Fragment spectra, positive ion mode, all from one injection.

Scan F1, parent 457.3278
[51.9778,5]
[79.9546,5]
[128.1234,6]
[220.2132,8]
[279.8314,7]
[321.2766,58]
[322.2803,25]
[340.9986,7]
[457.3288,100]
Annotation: Best ion formula, uncertain: C27H46NaO4+. This ion alone may not settle the call. Retention 421 s.
Annotated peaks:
- 321.2766 = C19H38NaO2+
- 457.3288 = C27H46NaO4+ precursor

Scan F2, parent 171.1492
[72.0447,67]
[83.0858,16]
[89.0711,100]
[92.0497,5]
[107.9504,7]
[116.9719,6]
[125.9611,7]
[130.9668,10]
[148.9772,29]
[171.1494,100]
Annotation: [M+H]+ of C9H18N2O; best candidate, uncertain: 3-Cyclohexyl-1,1-dimethylurea, CN(C)C(=O)NC1CCCCC1. Retention 423 s.
Annotated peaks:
- 72.0447 = C3H6NO+
- 83.0858 = C6H11+
- 89.0711 = C3H9N2O+
- 92.0497 = C6H6N+
- 171.1494 = C9H19N2O+ precursor
Chance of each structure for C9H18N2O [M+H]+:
- 3-Cyclohexyl-1,1-dimethylurea, CN(C)C(=O)NC1CCCCC1 0.58
- something else 0.42

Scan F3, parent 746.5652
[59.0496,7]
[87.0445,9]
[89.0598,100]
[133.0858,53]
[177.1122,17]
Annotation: C37H80NO13+; most likely C37H76O13 as [M+NH4]+. No structure assigned. Likely class: Organooxygen compounds. Retention 425 s.
Annotated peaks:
- 59.0496 = C3H7O+
- 87.0445 = C4H7O2+
- 89.0598 = C4H9O2+
- 133.0858 = C6H13O3+
- 177.1122 = C8H17O4+
Chance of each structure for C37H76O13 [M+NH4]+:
- CCCCCCCCCCCCCOCCOCCOCCOCCOCCOCCOCCOCCOCCOCCOCCOCCO 0.46
- CC(C)CCCCCCCCCCOCCOCCOCCOCCOCCOCCOCCOCCOCCOCCOCCOCCO 0.04
- something else 0.50

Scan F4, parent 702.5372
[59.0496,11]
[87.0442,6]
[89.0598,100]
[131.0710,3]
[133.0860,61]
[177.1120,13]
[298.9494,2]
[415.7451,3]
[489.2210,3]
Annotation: Best ion formula, uncertain: C35H76NO12+. Retention 426 s.
Annotated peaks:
- 59.0496 = C3H7O+
- 87.0442 = C4H7O2+
- 89.0598 = C4H9O2+
- 133.0860 = C6H13O3+
- 177.1120 = C8H17O4+
Chance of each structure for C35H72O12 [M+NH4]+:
- CCCCCCCCCCCCCOCCOCCOCCOCCOCCOCCOCCOCCOCCOCCOCCO 0.41
- something else 0.59

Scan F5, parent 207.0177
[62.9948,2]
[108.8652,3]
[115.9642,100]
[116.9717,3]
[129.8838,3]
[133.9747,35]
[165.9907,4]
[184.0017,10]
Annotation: Likely inorganic or metal-containing ion. Retention 427 s.

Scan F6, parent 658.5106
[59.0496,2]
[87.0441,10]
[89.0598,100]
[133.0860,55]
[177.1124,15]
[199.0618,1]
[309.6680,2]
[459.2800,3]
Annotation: C33H72NO11+; most likely C33H68O11 as [M+NH4]+. No structure assigned. Likely class: Organooxygen compounds. Retention 427 s.
Annotated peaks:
- 87.0441 = C4H7O2+
- 89.0598 = C4H9O2+
- 133.0860 = C6H13O3+
- 177.1124 = C8H17O4+
Chance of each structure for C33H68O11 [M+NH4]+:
- C13-Alcohol-10-ethoxylate, CCCCCCCCCCCCCOCCOCCOCCOCCOCCOCCOCCOCCOCCOCCO 0.23
- CCCCCCCCCCCC(C)OCCOCCOCCOCCOCCOCCOCCOCCOCCOCCO 0.20
- CC(C)CCCCCCCCCCOCCOCCOCCOCCOCCOCCOCCOCCOCCOCCO 0.05
- something else 0.52

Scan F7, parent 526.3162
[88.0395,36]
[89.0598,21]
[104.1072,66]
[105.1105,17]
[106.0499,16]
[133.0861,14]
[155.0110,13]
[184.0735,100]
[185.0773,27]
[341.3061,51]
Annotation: A weak lead: LPS 18:0, C24H48NO9P, [M+H]+. Retention 428 s.
Annotated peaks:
- 88.0395 = C3H6NO2+
- 89.0598 = C4H9O2+
- 104.1072 = C5H14NO+
- 106.0499 = C3H8NO3+
- 133.0861 = C6H13O3+
- 155.0110 = C3H8O5P+
- 184.0735 = C5H15NO4P+
- 341.3061 = C21H41O3+

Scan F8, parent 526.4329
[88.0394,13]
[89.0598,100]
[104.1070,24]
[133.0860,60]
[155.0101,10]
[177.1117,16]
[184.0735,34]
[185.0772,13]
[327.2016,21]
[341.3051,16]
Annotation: Low-mass fragments fit 133.0860 C6H13O3+, 104.1070 C5H14NO+, 89.0598 C4H9O2+, 88.0394 C3H6NO2+. Often a marker: 133.0860 (polyethylene glycol unit), 104.1070 (choline), 89.0598 (polyethylene glycol unit); isomers are possible. Formula: undetermined. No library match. Retention 429 s.

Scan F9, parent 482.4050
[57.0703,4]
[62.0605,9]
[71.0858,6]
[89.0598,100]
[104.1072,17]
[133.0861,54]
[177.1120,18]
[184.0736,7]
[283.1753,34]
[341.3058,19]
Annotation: C25H56NO7+; most likely C25H52O7 as [M+NH4]+. No structure assigned. Retention 430 s.
Annotated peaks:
- 57.0703 = C4H9+
- 71.0858 = C5H11+
- 283.1753 = C12H27O7+
Chance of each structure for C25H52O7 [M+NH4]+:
- CCCCCCCCCCCCCOCCOCCOCCOCCOCCOCCO 0.30
- CCCCCCCCCCCC(C)OCCOCCOCCOCCOCCOCCO (in silico) 0.06
- something else 0.64

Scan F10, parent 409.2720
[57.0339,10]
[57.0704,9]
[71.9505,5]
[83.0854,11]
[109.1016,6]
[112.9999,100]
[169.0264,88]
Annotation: C20H42O6P+; most likely C20H41O6P as [M+H]+. No structure assigned. Retention 430 s.
Annotated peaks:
- 57.0339 = C3H5O+
- 57.0704 = C4H9+
- 83.0854 = C6H11+
- 109.1016 = C8H13+
- 112.9999 = CH6O4P+
- 169.0264 = C4H10O5P+
Chance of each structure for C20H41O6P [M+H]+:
- CCCCCCCCCCCCCCCC1OCC(COP(=O)(O)OC)O1 (in silico) 0.19
- something else 0.81

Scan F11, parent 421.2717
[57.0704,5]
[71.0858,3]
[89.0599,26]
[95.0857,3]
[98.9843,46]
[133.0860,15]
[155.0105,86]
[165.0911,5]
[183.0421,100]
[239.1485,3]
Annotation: Ranked ion formulas (unconfirmed): C21H42O6P+ (94% of fragment height). Top candidate: [M+H]+ of C21H41O6P. Assuming C21H42O6P+: main product ions: 183.0421 C5H12O5P+, 165.0911 C10H13O2+, 155.0105 C3H8O5P+, 98.9843 H4O4P+, 57.0704 C4H9+. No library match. Retention 431 s.

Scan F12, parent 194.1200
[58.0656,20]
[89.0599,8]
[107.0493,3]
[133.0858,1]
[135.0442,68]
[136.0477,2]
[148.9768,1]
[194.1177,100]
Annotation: C11H16NO2+; most likely C11H15NO2 as [M+H]+. No structure assigned. Retention 432 s.
Annotated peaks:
- 58.0656 = C3H8N+
- 135.0442 = C8H7O2+
- 194.1177 = C11H16NO2+ precursor
Chance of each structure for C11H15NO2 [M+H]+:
- Butyl 4-aminobenzoate, CCCCOC(=O)c1ccc(N)cc1 0.20
- pentyl pyridine-4-carboxylate, CCCCCOC(=O)c1ccncc1 0.04
- something else 0.76

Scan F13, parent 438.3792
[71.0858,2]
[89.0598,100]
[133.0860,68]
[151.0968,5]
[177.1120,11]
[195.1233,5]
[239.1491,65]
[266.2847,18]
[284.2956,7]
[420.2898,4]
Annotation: C23H52NO6+; most likely C23H48O6 as [M+NH4]+. No structure assigned. Likely class: Organooxygen compounds. Retention 433 s.
Annotated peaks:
- 151.0968 = C6H15O4+
- 195.1233 = C8H19O5+
- 239.1491 = C10H23O6+
Chance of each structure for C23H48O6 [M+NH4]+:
- CCCCCCCCCCCC(C)OCCOCCOCCOCCOCCO (in silico) 0.12
- 2-[2-[2-[2-(2-tridecoxyethoxy)ethoxy]ethoxy]ethoxy]ethanol, CCCCCCCCCCCCCOCCOCCOCCOCCOCCO 0.11
- something else 0.77

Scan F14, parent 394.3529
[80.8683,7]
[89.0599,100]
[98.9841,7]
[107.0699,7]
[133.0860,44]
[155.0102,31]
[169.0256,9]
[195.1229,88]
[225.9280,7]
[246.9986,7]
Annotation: Best ion formula, uncertain: C21H48NO5+. Likely class: Organooxygen compounds. Retention 433 s.
Annotated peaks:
- 107.0699 = C4H11O3+
- 195.1229 = C8H19O5+
Chance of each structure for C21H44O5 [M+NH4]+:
- 2-[2-[2-(2-tridecoxyethoxy)ethoxy]ethoxy]ethanol, CCCCCCCCCCCCCOCCOCCOCCOCCO 0.27
- 2-[2-[2-(2-tridecan-7-yloxyethoxy)ethoxy]ethoxy]ethanol, CCCCCCC(CCCCCC)OCCOCCOCCOCCO 0.04
- CCCCCCCCCCCC(C)OCCOCCOCCOCCO (in silico) 0.04
- something else 0.65

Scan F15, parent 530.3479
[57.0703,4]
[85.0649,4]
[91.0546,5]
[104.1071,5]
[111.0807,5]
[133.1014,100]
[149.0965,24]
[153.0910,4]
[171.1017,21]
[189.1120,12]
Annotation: C31H48NO6+; most likely C31H44O6 as [M+NH4]+. No structure assigned. Likely class: Benzene and substituted derivatives. Retention 434 s.
Annotated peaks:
- 91.0546 = C7H7+
- 111.0807 = C7H11O+
- 133.1014 = C10H13+
- 149.0965 = C10H13O+
- 153.0910 = C9H13O2+
- 171.1017 = C9H15O3+
- 189.1120 = C9H17O4+

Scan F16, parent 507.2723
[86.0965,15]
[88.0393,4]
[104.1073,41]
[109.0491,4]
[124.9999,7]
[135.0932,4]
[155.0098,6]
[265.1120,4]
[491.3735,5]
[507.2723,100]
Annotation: Low-mass fragments fit 109.0491 C3H9O4+, 104.1073 C5H14NO+, 88.0393 C3H6NO2+, 86.0965 C5H12N+. Often a marker: 104.1073 (choline), 86.0965 (leucine or isoleucine immonium); isomers are possible. Formula: undetermined. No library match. Retention 434 s.

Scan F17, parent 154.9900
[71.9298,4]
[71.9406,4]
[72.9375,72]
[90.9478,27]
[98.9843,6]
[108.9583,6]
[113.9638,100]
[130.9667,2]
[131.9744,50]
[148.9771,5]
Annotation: Likely inorganic or metal-containing ion. Retention 435 s.

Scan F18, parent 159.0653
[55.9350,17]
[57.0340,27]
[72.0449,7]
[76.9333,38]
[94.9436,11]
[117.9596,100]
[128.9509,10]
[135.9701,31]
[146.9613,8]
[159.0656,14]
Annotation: C7H11O4+; most likely C7H10O4 as [M+H]+. No structure assigned. Much of the strong signal is not assigned to this ion. Retention 435 s.

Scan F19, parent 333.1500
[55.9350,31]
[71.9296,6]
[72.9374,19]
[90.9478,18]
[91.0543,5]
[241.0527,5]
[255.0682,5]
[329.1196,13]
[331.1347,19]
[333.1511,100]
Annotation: Probably not a sample metabolite as such: iron adduct ion, FeC16H27N3O+. Retention 436 s.

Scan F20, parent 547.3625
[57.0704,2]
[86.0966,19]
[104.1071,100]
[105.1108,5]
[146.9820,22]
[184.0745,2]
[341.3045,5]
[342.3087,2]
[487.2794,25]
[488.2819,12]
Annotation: Low-mass fragments fit 104.1071 C5H14NO+, 86.0966 C5H12N+. Often a marker: 104.1071 (choline); isomers are possible. Formula: undetermined. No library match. Retention 437 s.

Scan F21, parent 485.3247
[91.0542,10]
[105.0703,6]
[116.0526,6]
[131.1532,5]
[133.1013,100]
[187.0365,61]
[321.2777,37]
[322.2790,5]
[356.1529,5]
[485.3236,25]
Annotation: Low-mass fragments fit 133.1013 C10H13+, 105.0703 C8H9+, 91.0542 C7H7+. Ranked ion formulas (unconfirmed): C23H50O8P+ (74% of fragment height). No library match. Retention 440 s.

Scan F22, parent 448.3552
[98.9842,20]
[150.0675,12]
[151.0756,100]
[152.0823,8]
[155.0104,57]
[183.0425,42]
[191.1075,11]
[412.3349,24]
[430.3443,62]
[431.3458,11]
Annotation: Neutral losses: H2O to 430.3443, 2 H2O to 412.3349. Formula: undetermined. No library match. Retention 440 s.

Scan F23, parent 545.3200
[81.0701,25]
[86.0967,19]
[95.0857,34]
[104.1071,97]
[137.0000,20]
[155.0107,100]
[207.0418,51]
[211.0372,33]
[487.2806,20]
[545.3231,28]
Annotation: Low-mass fragments fit 104.1071 C5H14NO+, 95.0857 C7H11+, 86.0967 C5H12N+, 81.0701 C6H9+. Often a marker: 104.1071 (choline); isomers are possible. Ranked ion formulas (unconfirmed): C28H46N2NaO7+ (94% of fragment height). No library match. Retention 443 s.

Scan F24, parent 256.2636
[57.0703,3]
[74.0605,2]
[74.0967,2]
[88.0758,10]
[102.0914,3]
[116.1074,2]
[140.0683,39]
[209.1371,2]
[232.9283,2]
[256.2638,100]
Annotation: C16H34NO+; most likely C16H33NO as [M+H]+. No structure assigned. Retention 443 s.

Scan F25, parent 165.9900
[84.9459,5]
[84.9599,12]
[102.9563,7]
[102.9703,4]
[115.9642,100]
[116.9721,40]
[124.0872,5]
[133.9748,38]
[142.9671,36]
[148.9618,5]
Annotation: Likely inorganic or metal-containing ion. Retention 445 s.

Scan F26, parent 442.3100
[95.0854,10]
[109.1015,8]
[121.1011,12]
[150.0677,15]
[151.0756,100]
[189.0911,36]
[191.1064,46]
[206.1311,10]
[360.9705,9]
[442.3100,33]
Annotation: Low-mass fragments fit 121.1011 C9H13+, 109.1015 C8H13+, 95.0854 C7H11+. Ranked ion formulas (unconfirmed): C23H44N3O3S+ (67% of fragment height). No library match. Retention 445 s.

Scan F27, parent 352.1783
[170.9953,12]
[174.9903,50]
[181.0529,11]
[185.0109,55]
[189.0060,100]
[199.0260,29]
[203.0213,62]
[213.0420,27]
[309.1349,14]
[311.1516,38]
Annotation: Likely metal adduct ion. Retention 448 s.

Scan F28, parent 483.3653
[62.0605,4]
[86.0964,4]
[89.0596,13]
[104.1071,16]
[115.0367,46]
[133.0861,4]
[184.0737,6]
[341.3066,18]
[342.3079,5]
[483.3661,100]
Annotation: C26H52NaO6+; most likely C26H52O6 as [M+Na]+. No structure assigned. A better scan would help confirm this. Retention 449 s.
Annotated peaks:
- 115.0367 = C3H8NaO3+
- 341.3066 = C21H41O3+
- 483.3661 = C26H52NaO6+ precursor

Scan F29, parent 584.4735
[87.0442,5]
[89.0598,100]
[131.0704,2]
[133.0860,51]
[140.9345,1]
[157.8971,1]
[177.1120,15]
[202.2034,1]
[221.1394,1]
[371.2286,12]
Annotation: Tentatively CCCCCCCCCCCCCCOCCOCCOCCOCCOCCOCCOCCOCCO or a related isomer (C30H62O9, [M+NH4]+). Likely class: Organooxygen compounds. Retention 451 s.
Annotated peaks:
- 87.0442 = C4H7O2+
- 89.0598 = C4H9O2+
- 133.0860 = C6H13O3+
- 177.1120 = C8H17O4+
- 371.2286 = C16H35O9+
Chance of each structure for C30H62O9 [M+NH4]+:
- CCCCCCCCCCCCCCOCCOCCOCCOCCOCCOCCOCCOCCO 0.60
- something else 0.40

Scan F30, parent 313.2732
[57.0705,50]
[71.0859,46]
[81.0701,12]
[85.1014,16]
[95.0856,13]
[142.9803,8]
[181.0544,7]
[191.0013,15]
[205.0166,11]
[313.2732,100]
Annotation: C19H37O3+; most likely C19H36O3 as [M+H]+. No structure assigned. Retention 451 s.
Annotated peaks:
- 57.0705 = C4H9+
- 71.0859 = C5H11+
- 81.0701 = C6H9+
- 85.1014 = C6H13+
- 95.0856 = C7H11+
- 313.2732 = C19H37O3+ precursor

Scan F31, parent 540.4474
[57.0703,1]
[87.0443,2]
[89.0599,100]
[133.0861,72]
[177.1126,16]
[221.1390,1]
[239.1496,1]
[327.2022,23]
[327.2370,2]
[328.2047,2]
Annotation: Tentatively CCCCCCCCCCCCCCOCCOCCOCCOCCOCCOCCOCCO or a related isomer (C28H58O8, [M+NH4]+). Likely class: Organooxygen compounds. Retention 452 s.
Annotated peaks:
- 327.2022 = C14H31O8+
Chance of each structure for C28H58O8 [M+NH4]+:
- CCCCCCCCCCCCCCOCCOCCOCCOCCOCCOCCOCCO 0.61
- something else 0.39

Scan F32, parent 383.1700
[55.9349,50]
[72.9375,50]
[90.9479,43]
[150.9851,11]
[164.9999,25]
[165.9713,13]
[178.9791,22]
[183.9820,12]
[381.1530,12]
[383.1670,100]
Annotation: Probably not a sample metabolite as such: iron adduct ion, FeC13H33N3O6+. Retention 452 s.

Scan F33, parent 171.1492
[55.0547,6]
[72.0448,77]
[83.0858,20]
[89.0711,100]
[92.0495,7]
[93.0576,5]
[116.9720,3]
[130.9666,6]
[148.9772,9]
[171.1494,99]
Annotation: [M+H]+ of C9H18N2O; best candidate, uncertain: 3-Cyclohexyl-1,1-dimethylurea, CN(C)C(=O)NC1CCCCC1. Retention 453 s.
Annotated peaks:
- 55.0547 = C4H7+
- 72.0448 = C3H6NO+
- 83.0858 = C6H11+
- 89.0711 = C3H9N2O+
- 92.0495 = C6H6N+
- 171.1494 = C9H19N2O+ precursor
Chance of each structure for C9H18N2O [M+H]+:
- 3-Cyclohexyl-1,1-dimethylurea, CN(C)C(=O)NC1CCCCC1 0.58
- something else 0.42

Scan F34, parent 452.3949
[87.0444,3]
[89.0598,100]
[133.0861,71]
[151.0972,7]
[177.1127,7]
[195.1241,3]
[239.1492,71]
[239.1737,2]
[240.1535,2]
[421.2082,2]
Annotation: [M+NH4]+ of C24H50O6; probably CCCCCCCCCCCCCCOCCOCCOCCOCCOCCO or a near isomer. Likely class: Organooxygen compounds. Retention 456 s.
Annotated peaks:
- 151.0972 = C6H15O4+
- 239.1492 = C10H23O6+
Chance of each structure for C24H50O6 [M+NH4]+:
- CCCCCCCCCCCCCCOCCOCCOCCOCCOCCO 0.75
- something else 0.25

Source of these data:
Organism or sample type: Mus musculus
MS platform: Q Exactive
Study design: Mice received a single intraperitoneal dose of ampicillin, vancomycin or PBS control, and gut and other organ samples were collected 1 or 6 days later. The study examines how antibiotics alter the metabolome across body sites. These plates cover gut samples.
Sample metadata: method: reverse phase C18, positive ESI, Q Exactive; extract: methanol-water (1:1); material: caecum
Project: ABX 3D Mouse Plates 1-16
Keywords: 3DMouse
